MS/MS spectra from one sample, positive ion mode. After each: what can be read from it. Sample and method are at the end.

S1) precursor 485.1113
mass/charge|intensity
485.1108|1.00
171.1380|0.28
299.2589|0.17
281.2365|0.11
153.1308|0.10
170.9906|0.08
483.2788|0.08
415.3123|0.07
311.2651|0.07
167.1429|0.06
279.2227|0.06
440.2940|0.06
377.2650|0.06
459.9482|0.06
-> Tentative composition C23H21F3N2NaO3S+. This ion alone may not settle the call. RT = 5.1 min

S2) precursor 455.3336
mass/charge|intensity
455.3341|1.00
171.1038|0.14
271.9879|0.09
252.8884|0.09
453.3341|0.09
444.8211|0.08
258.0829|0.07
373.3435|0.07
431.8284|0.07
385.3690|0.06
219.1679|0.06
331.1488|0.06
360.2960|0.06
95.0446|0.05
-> Tentative composition C24H48NaO6+. This ion alone may not settle the call. RT = 5.4 min

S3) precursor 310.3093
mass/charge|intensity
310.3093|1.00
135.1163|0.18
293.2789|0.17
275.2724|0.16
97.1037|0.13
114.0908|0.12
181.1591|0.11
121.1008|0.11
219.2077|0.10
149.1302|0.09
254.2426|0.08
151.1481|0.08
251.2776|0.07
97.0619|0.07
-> Probably FA 20:1 amide, C20H39NO, as [M+H]+. Confidence 0.76. RT = 5.6 min.
Peaks: 310.3093 C20H40NO+ precursor | 275.2724 C20H35+ loss of H2O + NH3 | 181.1591 C12H21O+ | 151.1481 C11H19+ | 135.1163 C10H15+ | 121.1008 C9H13+ | 114.0908 C6H12NO+

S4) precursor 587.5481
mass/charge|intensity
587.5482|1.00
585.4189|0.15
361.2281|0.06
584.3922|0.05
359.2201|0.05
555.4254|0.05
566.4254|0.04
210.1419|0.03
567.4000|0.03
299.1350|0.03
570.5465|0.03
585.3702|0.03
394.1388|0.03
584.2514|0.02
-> Composition C36H72N2NaO2+; not identified further. This ion alone may not settle the call. RT = 5.4 min

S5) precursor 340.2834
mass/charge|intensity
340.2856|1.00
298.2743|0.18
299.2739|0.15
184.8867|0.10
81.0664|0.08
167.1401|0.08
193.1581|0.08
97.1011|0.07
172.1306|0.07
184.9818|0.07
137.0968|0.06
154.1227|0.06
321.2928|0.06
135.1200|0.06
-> Tentative composition C20H38NO3+. This scan alone may not settle the call. RT = 4.9 min

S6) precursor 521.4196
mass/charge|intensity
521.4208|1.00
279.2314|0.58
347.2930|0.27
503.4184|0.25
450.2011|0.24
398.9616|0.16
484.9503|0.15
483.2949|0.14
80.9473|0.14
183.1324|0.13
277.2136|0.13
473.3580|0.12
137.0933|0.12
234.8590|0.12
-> Tentative composition C32H57O5+. This scan alone may not settle the call. RT = 5.0 min

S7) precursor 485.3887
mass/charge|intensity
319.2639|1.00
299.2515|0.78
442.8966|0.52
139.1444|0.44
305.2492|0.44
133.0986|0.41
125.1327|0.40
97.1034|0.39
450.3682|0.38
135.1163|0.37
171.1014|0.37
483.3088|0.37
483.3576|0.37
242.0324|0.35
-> Fragments with one fitting formula: 125.1327 C9H17+. RT = 5.0 min

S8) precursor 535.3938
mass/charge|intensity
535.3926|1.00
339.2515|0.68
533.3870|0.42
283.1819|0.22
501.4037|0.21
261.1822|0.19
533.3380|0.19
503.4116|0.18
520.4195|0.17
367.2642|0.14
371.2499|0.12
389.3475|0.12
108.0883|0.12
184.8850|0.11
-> Tentative composition C32H55O6+. This scan alone may not settle the call. RT = 5.3 min

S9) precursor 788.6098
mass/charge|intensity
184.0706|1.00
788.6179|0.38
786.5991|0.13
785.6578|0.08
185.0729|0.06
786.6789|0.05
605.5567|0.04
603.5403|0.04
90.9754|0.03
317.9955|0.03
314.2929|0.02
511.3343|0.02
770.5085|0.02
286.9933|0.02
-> Tentative composition C44H87NO8P+. This scan alone may not settle the call. RT = 5.2 min

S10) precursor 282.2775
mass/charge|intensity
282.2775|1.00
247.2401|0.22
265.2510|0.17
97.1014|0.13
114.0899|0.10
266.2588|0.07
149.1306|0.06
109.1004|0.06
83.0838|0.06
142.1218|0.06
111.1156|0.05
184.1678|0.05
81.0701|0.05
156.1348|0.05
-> A weak lead: FA 18:1 amide, C18H35NO, [M+H]+. Confidence 0.51. RT = 5.2 min.
Peaks: 282.2775 C18H36NO+ precursor | 265.2510 C18H33O+ loss of NH3 | 247.2401 C18H31+ loss of H2O + NH3 | 184.1678 C11H22NO+ loss of C7H14 | 149.1306 C11H17+ | 142.1218 C8H16NO+ | 114.0899 C6H12NO+ | 111.1156 C8H15+ | 109.1004 C8H13+ | 97.1014 C7H13+ | 83.0838 C6H11+ | 81.0701 C6H9+

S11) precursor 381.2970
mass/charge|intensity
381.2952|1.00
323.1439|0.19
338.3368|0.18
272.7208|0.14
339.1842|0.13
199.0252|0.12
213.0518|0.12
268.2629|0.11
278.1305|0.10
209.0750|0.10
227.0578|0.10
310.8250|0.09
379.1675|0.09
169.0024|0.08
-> Composition C21H42NaO4+; not identified further. This ion alone may not settle the call. RT = 5.5 min

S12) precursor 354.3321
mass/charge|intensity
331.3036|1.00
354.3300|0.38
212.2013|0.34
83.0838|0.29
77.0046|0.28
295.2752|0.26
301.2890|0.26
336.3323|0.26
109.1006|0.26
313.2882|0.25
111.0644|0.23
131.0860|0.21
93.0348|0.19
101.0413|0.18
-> Fragments with one fitting formula: 83.0838 C6H11+. RT = 5.3 min

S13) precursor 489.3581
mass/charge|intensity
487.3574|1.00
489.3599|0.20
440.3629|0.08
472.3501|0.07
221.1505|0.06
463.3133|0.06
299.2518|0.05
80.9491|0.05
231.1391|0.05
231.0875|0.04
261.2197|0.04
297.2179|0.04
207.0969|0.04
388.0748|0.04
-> Tentative composition C30H49O5+. This scan alone may not settle the call. Much of the strong signal is not assigned to this ion. RT = 5.1 min

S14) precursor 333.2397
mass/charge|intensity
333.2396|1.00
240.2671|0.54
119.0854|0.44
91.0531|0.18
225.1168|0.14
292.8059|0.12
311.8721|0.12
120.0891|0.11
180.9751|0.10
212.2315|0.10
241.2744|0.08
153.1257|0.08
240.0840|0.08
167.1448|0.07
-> Tentative composition C21H33O3+. The call may need more than this one scan. RT = 4.8 min

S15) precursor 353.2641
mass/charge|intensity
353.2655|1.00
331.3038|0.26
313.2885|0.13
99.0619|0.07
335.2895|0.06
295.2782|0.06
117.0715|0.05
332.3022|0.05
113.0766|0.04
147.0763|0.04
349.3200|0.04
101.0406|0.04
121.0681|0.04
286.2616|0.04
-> Composition C19H38NaO4+; not identified further. This ion alone may not settle the call. RT = 5.2 min

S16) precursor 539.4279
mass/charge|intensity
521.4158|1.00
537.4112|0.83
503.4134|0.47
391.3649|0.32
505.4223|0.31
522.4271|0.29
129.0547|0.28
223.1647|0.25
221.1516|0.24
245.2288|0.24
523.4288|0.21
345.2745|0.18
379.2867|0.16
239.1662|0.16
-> Tentative composition C32H59O6+. This scan alone may not settle the call. RT = 5.4 min

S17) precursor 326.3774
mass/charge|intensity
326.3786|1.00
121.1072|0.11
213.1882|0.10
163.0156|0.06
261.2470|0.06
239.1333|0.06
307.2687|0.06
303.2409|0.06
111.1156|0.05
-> Tentative composition C22H48N+. This scan alone may not settle the call. RT = 4.9 min

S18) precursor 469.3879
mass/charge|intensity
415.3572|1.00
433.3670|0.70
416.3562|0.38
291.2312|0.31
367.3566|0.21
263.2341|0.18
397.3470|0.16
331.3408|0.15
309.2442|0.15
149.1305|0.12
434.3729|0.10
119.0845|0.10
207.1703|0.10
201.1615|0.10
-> Tentative composition C28H53O5+. This scan alone may not settle the call. Confidence 0.77. RT = 5.4 min.
Peaks: 433.3670 C28H49O3+ loss of 2 H2O | 415.3572 C28H47O2+ loss of 3 H2O | 397.3470 C28H45O+ loss of H8O4 | 367.3566 C24H47O2+ | 309.2442 C19H33O3+ | 263.2341 C18H31O+ | 201.1615 C15H21+ | 119.0845 C9H11+

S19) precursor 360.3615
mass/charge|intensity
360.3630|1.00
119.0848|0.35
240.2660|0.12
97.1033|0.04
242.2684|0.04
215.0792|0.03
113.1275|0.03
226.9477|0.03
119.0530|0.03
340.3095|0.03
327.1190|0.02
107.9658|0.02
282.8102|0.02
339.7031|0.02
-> Tentative composition C25H46N+. This scan alone may not settle the call. Confidence 0.75. RT = 4.9 min.
Peaks: 360.3630 C25H46N+ precursor | 240.2660 C16H34N+ | 119.0848 C9H11+

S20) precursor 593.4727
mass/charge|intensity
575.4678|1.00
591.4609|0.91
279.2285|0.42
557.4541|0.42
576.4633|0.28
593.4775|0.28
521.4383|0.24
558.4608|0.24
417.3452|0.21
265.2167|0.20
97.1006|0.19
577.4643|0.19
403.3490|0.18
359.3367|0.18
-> Composition C36H65O6+; not identified further. This scan alone may not settle the call. RT = 5.6 min

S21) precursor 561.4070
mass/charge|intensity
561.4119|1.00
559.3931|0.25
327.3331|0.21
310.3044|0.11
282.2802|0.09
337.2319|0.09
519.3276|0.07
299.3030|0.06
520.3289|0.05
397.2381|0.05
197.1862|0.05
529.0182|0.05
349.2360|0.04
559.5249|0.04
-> Tentative composition C32H58NaO6+. This scan alone may not settle the call. RT = 5.4 min

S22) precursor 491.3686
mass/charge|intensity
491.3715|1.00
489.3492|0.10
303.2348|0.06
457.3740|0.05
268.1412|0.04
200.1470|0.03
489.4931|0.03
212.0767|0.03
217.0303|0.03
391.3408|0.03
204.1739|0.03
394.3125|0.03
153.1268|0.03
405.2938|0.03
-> Tentative composition C30H51O5+. This scan alone may not settle the call. RT = 5.4 min

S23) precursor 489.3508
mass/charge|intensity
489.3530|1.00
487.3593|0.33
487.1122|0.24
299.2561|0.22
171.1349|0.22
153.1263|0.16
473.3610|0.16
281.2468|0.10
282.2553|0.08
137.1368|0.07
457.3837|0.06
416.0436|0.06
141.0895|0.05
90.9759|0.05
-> Tentative composition C28H50NaO5+. This ion alone may not settle the call. RT = 5.1 min

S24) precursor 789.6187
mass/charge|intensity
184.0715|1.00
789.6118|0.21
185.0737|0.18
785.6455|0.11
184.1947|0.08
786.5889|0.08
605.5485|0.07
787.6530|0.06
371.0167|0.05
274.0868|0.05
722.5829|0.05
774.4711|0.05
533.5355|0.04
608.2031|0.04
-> A weak lead: PC 36:1, C44H86NO8P, [M+H]+. The selected precursor is its M+1 isotope peak. Confidence 0.68. RT = 5.0 min

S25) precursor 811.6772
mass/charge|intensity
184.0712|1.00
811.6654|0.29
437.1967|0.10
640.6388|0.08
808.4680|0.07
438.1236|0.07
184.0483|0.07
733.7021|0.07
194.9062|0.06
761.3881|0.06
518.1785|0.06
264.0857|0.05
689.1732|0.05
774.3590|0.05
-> C47H92N2O6P+; most likely C47H91N2O6P as [M+H]+. No structure assigned. This scan alone may not settle the call. Confidence 0.78. RT = 5.0 min.
Peaks: 811.6654 C47H92N2O6P+ precursor | 640.6388 C44H82NO+ | 184.0712 C5H15NO4P+

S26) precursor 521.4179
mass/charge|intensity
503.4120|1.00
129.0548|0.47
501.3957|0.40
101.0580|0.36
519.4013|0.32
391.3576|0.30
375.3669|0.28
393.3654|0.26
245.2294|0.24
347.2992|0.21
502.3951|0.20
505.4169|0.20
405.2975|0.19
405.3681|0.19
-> Tentative composition C32H57O5+. This scan alone may not settle the call. RT = 5.4 min

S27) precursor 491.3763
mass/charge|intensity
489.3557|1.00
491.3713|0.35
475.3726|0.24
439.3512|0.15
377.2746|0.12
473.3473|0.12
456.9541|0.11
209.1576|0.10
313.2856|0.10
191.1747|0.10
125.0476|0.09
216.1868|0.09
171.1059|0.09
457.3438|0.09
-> Composition C30H51O5+; not identified further. This scan alone may not settle the call. RT = 5.2 min

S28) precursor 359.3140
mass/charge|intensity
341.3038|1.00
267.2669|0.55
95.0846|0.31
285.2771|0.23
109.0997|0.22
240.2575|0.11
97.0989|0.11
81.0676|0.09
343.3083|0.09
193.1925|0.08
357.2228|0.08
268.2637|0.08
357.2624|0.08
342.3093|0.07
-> Probably MG 18:0, C21H42O4, as [M+H]+. Confidence 0.72. RT = 5.5 min.
Peaks: 341.3038 C21H41O3+ loss of H2O | 285.2771 C18H37O2+ loss of C3H6O2 | 267.2669 C18H35O+ loss of C3H8O3 | 109.0997 C8H13+ | 95.0846 C7H11+

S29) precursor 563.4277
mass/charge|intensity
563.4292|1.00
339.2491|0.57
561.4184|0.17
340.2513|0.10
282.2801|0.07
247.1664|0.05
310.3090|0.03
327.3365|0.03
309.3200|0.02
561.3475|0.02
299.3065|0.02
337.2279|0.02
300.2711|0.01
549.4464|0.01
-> C32H60NaO6+; most likely C32H60O6 as [M+Na]+. No structure assigned. This scan alone may not settle the call. Confidence 0.71. RT = 5.5 min

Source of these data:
Organism or sample type: Homo sapiens
Mass spectrometer: maXis
Preparation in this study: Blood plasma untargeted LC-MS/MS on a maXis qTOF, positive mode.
Clinical group: before antibiotics
Time: 360 min after dosing
Material: blood plasma
Method: LC-MS/MS positive mode maXis
Treatment: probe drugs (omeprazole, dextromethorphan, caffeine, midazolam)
Dataset: INN - Drug Metabolism Blood
